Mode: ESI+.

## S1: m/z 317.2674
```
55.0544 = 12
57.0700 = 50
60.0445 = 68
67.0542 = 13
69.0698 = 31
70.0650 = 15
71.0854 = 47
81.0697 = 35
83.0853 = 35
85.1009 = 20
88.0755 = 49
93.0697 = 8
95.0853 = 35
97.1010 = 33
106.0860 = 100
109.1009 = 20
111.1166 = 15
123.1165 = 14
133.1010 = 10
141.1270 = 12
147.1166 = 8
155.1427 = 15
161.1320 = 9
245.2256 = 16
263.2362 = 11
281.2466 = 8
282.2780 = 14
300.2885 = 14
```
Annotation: Precursor loses 3 H2O to 263.2362. By mass alone: 155.1427 C10H19O+, 141.1270 C9H17O+, 111.1166 C8H15+, 109.1009 C8H13+, 106.0860 C4H12NO2+, 97.1010 C7H13+, 95.0853 C7H11+, 93.0697 C7H9+, 88.0755 C4H10NO+, 85.1009 C6H13+, 83.0853 C6H11+, 81.0697 C6H9+, 71.0854 C5H11+, 70.0650 C4H8N+, 69.0698 C5H9+, 67.0542 C5H7+, 60.0445 C2H6NO+, 57.0700 C4H9+, 55.0544 C4H7+. Retention 370 s.

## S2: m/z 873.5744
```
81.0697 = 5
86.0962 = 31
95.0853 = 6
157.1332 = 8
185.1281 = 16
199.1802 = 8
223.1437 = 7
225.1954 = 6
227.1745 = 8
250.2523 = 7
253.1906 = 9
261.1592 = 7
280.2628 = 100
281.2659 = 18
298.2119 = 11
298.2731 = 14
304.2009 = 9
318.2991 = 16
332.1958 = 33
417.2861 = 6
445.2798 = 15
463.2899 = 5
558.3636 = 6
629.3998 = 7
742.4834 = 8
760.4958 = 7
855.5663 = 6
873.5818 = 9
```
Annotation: By mass alone: 157.1332 C8H17N2O+, 95.0853 C7H11+, 86.0962 C5H12N+, 81.0697 C6H9+. Retention 355 s.

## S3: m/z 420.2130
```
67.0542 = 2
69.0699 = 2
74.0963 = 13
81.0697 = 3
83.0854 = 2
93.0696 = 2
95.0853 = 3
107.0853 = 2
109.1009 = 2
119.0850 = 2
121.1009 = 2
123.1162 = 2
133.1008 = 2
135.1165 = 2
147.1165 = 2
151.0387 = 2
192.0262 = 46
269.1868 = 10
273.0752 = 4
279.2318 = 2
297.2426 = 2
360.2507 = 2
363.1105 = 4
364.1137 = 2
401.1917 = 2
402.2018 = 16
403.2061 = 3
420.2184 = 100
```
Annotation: Precursor loses H2O to 402.2018. Candidate ion formulas, none certain: C19H35NO7P+ (84% of fragment height); C24H31NNaO4+ (84% of fragment height). Top candidate: [M+H]+ of C19H34NO7P. Under C19H35NO7P+: assigned ions: 402.2018 C19H33NO6P+, 269.1868 C12H30O4P+, 192.0262 C2H11NO7P+, 151.0387 C8H7O3+, 109.1009 C8H13+, 95.0853 C7H11+, 81.0697 C6H9+, 74.0963 C4H12N+, 69.0699 C5H9+. Retention 326 s.

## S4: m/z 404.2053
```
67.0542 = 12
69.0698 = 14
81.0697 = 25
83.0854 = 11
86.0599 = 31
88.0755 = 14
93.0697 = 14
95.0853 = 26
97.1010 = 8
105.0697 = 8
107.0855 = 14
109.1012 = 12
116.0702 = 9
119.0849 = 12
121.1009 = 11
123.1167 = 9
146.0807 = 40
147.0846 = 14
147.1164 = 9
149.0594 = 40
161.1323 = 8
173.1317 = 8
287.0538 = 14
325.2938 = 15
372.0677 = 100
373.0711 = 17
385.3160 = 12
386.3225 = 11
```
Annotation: Tentative composition C22H30NO6+. Estimated probability 0.86. Retention 362 s.
Assigned peaks: 67.0542: C5H7+ | 69.0698: C5H9+ | 81.0697: C6H9+ | 83.0854: C6H11+ | 93.0697: C7H9+ | 95.0853: C7H11+ | 97.1010: C7H13+ | 105.0697: C8H9+ | 107.0855: C8H11+ | 109.1012: C8H13+ | 119.0849: C9H11+ | 123.1167: C9H15+ | 147.1164: C11H15+ | 149.0594: C9H9O2+ | 161.1323: C12H17+ | 173.1317: C13H17+

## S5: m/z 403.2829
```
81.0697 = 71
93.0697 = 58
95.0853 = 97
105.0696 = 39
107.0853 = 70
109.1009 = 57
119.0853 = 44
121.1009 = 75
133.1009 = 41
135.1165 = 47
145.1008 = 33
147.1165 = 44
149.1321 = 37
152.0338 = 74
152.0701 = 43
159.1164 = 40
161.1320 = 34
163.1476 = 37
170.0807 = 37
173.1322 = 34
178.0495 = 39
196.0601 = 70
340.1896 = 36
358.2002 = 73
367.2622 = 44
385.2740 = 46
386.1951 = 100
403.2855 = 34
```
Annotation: Composition C25H39O4+; not identified further. Estimated probability 1.00. Retention 335 s.
Assigned peaks: 81.0697: C6H9+ | 93.0697: C7H9+ | 95.0853: C7H11+ | 105.0696: C8H9+ | 107.0853: C8H11+ | 109.1009: C8H13+ | 119.0853: C9H11+ | 133.1009: C10H13+ | 135.1165: C10H15+ | 145.1008: C11H13+ | 147.1165: C11H15+ | 149.1321: C11H17+ | 159.1164: C12H15+ | 161.1320: C12H17+ | 163.1476: C12H19+ | 173.1322: C13H17+ | 367.2622: C25H35O2+ | 385.2740: C25H37O3+ | 403.2855: C25H39O4+ (precursor)

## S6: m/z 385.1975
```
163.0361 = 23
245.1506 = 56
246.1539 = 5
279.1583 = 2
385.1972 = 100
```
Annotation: Likely formula C21H30O5 ([M+Na]+, ion C21H30NaO5+). Estimated probability 0.72. Retention 323 s.
Possible structures for C21H30O5 [M+Na]+ (probability): Talarolutin A, CC1CC(=O)C2=C(O1)OC1(C)CCC3C(C)(C)C(O)CC(=O)C3(C)C1C2, p=0.06 | CC1CC(=O)C2=C(O1)OC1(C)CCC3(O)C(C)(C)CCC(=O)C3(C)C1C2, p=0.04 | other, p=0.90
Assigned peaks: 163.0361: C7H8NaO3+ | 245.1506: C14H22NaO2+ | 385.1972: C21H30NaO5+ (precursor)

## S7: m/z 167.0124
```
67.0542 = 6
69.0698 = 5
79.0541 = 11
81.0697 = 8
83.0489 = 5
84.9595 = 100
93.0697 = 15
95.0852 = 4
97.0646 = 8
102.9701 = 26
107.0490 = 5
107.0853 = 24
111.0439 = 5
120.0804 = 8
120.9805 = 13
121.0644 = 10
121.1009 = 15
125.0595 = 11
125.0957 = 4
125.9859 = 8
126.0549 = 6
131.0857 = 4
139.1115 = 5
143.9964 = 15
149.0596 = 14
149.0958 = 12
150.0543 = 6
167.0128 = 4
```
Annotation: Likely calcium adduct ion: CaC5H7N2O2+. Estimated probability 0.54. Retention 321 s.

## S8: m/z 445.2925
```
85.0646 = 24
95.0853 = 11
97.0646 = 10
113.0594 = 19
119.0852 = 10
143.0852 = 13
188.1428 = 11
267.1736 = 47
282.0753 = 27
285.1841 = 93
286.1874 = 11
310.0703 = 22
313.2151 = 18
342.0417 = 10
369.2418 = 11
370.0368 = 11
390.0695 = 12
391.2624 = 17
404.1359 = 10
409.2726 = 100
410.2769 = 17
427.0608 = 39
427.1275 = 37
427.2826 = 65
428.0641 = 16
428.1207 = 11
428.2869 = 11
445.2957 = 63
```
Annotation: Likely formula C27H40O5 ([M+H]+, ion C27H41O5+). Likely class: Steroids and steroid derivatives. Estimated probability 0.77. Retention 327 s.
Assigned peaks: 85.0646: C5H9O+ | 95.0853: C7H11+ | 97.0646: C6H9O+ | 113.0594: C6H9O2+ | 119.0852: C9H11+ | 143.0852: C11H11+ | 267.1736: C19H23O+ | 285.1841: C19H25O2+ | 313.2151: C21H29O2+ | 369.2418: C24H33O3+ | 391.2624: C27H35O2+ | 409.2726: C27H37O3+ | 427.2826: C27H39O4+ | 445.2957: C27H41O5+ (precursor)

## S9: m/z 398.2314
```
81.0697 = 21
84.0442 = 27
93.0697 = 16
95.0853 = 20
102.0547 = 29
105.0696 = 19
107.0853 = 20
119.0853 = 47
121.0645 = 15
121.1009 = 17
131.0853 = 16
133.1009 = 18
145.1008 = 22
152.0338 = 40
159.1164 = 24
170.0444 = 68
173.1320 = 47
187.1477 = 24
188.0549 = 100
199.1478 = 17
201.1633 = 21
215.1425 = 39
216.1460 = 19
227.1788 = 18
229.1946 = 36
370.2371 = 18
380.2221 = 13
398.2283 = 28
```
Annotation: Likely formula C24H31NO4 ([M+H]+, ion C24H32NO4+). Estimated probability 0.95. Retention 322 s.
Assigned peaks: 81.0697: C6H9+ | 84.0442: C4H6NO+ | 93.0697: C7H9+ | 95.0853: C7H11+ | 102.0547: C4H8NO2+ | 105.0696: C8H9+ | 107.0853: C8H11+ | 119.0853: C9H11+ | 121.0645: C8H9O+ | 131.0853: C10H11+ | 133.1009: C10H13+ | 145.1008: C11H13+ | 152.0338: C7H6NO3+ | 159.1164: C12H15+ | 170.0444: C7H8NO4+ | 173.1320: C13H17+ | 187.1477: C14H19+ | 199.1478: C15H19+ | 201.1633: C15H21+ | 215.1425: C15H19O+ | 227.1788: C17H23+ | 229.1946: C17H25+ | 370.2371: C23H32NO3+ | 380.2221: C24H30NO3+ | 398.2283: C24H32NO4+ (precursor)

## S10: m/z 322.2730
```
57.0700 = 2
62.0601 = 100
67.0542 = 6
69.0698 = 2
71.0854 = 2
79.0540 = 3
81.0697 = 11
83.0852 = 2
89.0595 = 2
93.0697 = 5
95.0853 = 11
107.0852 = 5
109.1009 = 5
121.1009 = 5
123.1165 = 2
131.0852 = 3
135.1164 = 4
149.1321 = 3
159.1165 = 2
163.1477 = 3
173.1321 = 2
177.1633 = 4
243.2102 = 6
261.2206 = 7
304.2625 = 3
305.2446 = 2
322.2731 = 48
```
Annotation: A weak lead: NAE 18:3, C20H35NO2, [M+H]+. Estimated probability 0.97. Retention 367 s.
Assigned peaks: 62.0601: C2H8NO+ | 67.0542: C5H7+ | 81.0697: C6H9+ | 93.0697: C7H9+ | 95.0853: C7H11+ | 107.0852: C8H11+ | 109.1009: C8H13+ | 135.1164: C10H15+ | 243.2102: C18H27+ | 261.2206: C18H29O+ | 322.2731: C20H36NO2+ (precursor)

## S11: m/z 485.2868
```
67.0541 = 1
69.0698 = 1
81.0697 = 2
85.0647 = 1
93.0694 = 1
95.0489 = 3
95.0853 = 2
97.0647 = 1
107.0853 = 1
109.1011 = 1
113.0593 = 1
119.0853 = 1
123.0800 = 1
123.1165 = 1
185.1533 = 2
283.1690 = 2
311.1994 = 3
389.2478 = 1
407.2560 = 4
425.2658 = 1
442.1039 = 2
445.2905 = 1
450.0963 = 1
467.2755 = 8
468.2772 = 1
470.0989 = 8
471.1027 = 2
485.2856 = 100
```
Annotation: Likely formula C27H42O6 ([M+Na]+, ion C27H42NaO6+). Estimated probability 0.75. Retention 353 s.
Assigned peaks: 67.0541: C5H7+ | 69.0698: C5H9+ | 81.0697: C6H9+ | 85.0647: C5H9O+ | 93.0694: C7H9+ | 95.0489: C6H7O+ | 95.0853: C7H11+ | 97.0647: C6H9O+ | 107.0853: C8H11+ | 109.1011: C8H13+ | 113.0593: C6H9O2+ | 119.0853: C9H11+ | 123.0800: C8H11O+ | 123.1165: C9H15+ | 185.1533: C11H21O2+ | 283.1690: C19H23O2+ | 311.1994: C21H27O2+ | 389.2478: C27H33O2+ | 425.2658: C25H38NaO4+ | 467.2755: C27H40NaO5+ | 485.2856: C27H42NaO6+ (precursor)

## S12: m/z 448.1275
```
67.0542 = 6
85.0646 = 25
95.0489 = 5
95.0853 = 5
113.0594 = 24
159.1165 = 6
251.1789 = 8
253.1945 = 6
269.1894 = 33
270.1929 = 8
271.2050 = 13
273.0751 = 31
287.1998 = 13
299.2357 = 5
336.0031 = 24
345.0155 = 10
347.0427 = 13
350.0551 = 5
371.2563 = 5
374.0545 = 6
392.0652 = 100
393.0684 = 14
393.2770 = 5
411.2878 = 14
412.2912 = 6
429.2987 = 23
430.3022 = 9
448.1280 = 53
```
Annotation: Precursor loses C4H8 to 392.0652. By mass alone: 159.1165 C12H15+, 113.0594 C6H9O2+, 85.0646 C5H9O+, 67.0542 C5H7+. Candidate ion formulas, none certain: C18H28NO8P2+ (66% of fragment height). Retention 330 s.

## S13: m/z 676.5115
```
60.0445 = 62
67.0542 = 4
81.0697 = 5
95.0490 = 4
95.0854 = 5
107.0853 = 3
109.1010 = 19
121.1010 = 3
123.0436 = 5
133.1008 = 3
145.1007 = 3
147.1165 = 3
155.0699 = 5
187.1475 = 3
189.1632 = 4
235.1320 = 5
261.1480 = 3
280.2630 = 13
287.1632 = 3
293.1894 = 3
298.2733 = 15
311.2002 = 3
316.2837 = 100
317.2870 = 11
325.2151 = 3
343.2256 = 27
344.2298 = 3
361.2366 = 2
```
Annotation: Candidate ion formulas, none certain: C40H70NO7+ (92% of fragment height). Top candidate: [M+H]+ of C40H69NO7. Under C40H70NO7+: fragment formulas: 343.2256 C22H31O3+, 316.2837 C18H38NO3+, 298.2733 C18H36NO2+, 280.2630 C18H34NO+, 235.1320 C14H19O3+, 155.0699 C8H11O3+, 123.0436 C7H7O2+, 109.1010 C8H13+, 95.0854 C7H11+, 81.0697 C6H9+, 60.0445 C2H6NO+. Retention 339 s.

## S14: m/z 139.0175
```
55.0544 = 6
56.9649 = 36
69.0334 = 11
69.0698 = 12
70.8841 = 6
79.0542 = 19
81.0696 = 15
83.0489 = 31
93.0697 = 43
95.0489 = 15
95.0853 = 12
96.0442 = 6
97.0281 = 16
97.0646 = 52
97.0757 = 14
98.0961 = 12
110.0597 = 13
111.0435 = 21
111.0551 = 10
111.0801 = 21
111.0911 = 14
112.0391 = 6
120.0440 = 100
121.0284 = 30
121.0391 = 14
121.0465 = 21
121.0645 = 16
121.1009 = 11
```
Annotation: By mass alone: 55.0544 C4H7+. Retention 360 s.

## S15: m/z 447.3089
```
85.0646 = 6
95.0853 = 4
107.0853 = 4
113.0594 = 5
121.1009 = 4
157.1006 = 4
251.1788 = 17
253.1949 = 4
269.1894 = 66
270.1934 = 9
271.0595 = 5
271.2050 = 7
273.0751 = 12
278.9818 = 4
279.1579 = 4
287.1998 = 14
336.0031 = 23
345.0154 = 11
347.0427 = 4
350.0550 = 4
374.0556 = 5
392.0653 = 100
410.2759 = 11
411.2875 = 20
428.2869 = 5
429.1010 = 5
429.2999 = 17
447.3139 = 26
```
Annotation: Tentative composition C27H43O5+. A better scan would help confirm this. Some main peaks are unassigned, so the spectrum may be mixed. Retention 326 s.

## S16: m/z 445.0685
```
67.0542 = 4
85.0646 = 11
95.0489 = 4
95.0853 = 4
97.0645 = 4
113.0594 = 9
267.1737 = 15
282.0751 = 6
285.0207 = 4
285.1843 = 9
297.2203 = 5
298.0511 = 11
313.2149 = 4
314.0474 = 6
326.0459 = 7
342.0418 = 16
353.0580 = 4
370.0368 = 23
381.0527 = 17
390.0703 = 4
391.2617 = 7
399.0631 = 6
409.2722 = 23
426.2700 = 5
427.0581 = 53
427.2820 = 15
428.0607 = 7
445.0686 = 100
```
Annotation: Tentative composition C20H17N2O8S+. Estimated probability 0.81. Retention 310 s.
Assigned peaks: 67.0542: C5H7+ | 85.0646: C5H9O+ | 95.0489: C6H7O+ | 97.0645: C6H9O+ | 113.0594: C6H9O2+ | 282.0751: C16H12NO4+ | 285.0207: C15H9O4S+ | 314.0474: C16H12NO4S+ | 342.0418: C17H12NO5S+ | 353.0580: C18H13N2O4S+ | 370.0368: C18H12NO6S+ | 381.0527: C19H13N2O5S+ | 399.0631: C19H15N2O6S+ | 427.0581: C20H15N2O7S+ | 445.0686: C20H17N2O8S+ (precursor)

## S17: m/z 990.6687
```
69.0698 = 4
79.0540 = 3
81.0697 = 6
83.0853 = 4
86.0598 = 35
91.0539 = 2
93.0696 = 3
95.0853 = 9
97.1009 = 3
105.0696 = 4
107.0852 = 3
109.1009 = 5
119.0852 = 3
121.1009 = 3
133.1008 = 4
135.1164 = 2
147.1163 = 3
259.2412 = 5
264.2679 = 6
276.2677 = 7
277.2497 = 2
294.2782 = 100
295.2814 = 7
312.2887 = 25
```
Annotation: By mass alone: 109.1009 C8H13+, 95.0853 C7H11+, 86.0598 C4H8NO+, 81.0697 C6H9+. Retention 368 s.

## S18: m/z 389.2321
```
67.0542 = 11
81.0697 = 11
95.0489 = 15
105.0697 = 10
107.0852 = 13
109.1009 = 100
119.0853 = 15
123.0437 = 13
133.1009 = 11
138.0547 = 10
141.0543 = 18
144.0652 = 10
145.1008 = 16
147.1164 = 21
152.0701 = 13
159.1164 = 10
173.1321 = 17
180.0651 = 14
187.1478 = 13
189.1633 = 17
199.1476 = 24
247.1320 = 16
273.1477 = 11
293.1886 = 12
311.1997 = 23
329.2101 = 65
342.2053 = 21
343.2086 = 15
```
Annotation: Likely formula C23H32O5 ([M+H]+, ion C23H33O5+). Likely class: Prenol lipids. Estimated probability 0.81. Retention 334 s.
Assigned peaks: 67.0542: C5H7+ | 81.0697: C6H9+ | 95.0489: C6H7O+ | 105.0697: C8H9+ | 107.0852: C8H11+ | 109.1009: C8H13+ | 119.0853: C9H11+ | 123.0437: C7H7O2+ | 133.1009: C10H13+ | 141.0543: C7H9O3+ | 145.1008: C11H13+ | 147.1164: C11H15+ | 159.1164: C12H15+ | 173.1321: C13H17+ | 187.1478: C14H19+ | 189.1633: C14H21+ | 199.1476: C15H19+ | 247.1320: C15H19O3+ | 273.1477: C17H21O3+ | 293.1886: C21H25O+ | 311.1997: C21H27O2+ | 329.2101: C21H29O3+

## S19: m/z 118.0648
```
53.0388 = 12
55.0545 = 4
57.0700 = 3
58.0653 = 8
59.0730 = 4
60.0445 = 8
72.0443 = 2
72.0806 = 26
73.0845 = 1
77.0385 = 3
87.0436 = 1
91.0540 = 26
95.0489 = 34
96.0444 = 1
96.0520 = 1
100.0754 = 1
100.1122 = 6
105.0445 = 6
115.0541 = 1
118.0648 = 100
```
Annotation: Tentative composition C8H8N+. Retention 361 s.

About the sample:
Organism or sample type: Alternaria
Acquired on: Q Exactive
Sample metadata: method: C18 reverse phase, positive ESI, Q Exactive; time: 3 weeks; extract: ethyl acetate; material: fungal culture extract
Study: Chemical and Genetic Fungal Diversity
Keywords: LCMS, ALTERNARIA
